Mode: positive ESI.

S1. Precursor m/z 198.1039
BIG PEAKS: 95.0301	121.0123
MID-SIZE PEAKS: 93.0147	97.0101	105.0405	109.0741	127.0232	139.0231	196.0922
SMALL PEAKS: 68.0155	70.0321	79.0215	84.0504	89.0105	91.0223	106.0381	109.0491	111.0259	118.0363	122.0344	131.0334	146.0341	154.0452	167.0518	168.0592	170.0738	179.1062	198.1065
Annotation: Formula: undetermined. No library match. Retention time: 2.5 min.

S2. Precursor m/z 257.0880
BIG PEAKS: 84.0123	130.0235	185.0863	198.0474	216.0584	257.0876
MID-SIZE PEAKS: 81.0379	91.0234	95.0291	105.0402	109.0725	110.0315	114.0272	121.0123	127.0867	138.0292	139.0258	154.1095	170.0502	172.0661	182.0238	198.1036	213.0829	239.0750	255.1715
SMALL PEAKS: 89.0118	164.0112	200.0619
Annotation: By mass alone: 138.0292 C5H4N3O2+, 127.0867 C6H11N2O+. Formula: undetermined. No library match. Retention time: 3.4 min.

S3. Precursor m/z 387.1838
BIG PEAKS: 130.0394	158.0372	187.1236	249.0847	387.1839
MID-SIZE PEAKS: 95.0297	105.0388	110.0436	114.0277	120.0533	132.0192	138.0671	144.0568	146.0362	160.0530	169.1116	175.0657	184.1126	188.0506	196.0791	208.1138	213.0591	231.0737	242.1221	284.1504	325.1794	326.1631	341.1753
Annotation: By mass alone: 130.0394 C7H4N3+. Formula: undetermined. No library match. Retention time: 3.2 min.

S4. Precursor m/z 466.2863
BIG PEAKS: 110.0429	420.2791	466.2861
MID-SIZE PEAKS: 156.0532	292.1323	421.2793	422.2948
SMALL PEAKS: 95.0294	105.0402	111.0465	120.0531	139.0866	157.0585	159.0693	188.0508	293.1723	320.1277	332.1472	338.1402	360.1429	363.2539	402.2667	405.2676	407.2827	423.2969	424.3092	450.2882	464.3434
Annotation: Losses from the precursor: CO2 to 422.2948, CH2O2 to 420.2791. Formula: undetermined. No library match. Retention time: 3.4 min.

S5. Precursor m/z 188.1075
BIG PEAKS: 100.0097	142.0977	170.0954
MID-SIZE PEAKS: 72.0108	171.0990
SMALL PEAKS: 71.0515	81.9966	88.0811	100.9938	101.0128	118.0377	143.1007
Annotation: Ion formula probably C12H14NO+. Some main peaks are unassigned, so the spectrum may be mixed. Retention time: 2.9 min.

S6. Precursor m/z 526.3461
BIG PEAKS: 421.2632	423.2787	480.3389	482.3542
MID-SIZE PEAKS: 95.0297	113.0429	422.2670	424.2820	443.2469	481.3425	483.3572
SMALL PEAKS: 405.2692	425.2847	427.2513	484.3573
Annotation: Losses from the precursor: CO2 to 482.3542, CH2O2 to 480.3389. Formula: undetermined. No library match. Retention time: 3.3 min.

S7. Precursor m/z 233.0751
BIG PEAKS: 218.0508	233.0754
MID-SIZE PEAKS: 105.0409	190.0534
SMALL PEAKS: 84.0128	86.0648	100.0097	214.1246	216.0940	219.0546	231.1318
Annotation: Ion formula probably C12H13N2OS+. (p = 0.61). Retention time: 2.5 min.
Peak assignments: 218.0508 C11H10N2OS+• | 233.0754 C12H13N2OS+ (precursor)
Possible structures for C12H12N2OS [M+H]+ (probability): 3-(4-methoxyphenyl)-5,6-dihydroimidazo[2,1-b][1,3]thiazole, COc1ccc(C2=CSC3=NCCN23)cc1, p=9% | 4-(4-methoxyphenyl)-2-(methylthio)pyrimidine, COc1ccc(-c2ccnc(SC)n2)cc1, p=5% | something else, p=86%

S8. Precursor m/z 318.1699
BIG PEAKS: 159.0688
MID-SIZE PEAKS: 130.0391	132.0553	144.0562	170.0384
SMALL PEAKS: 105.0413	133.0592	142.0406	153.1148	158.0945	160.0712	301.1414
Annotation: Ion formula probably C18H24NO4+. This scan alone may not settle the call. (p = 0.82). Retention time: 2.9 min.
Peak assignments: 144.0562 C10H8O+• | 159.0688 C10H9NO+•

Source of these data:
Organism or sample type: Chlorophyllum rachodes
Instrument: impact HD
This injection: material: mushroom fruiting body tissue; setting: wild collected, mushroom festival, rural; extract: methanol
Title: Mount Pisgah Mushrooms 2019 Samples
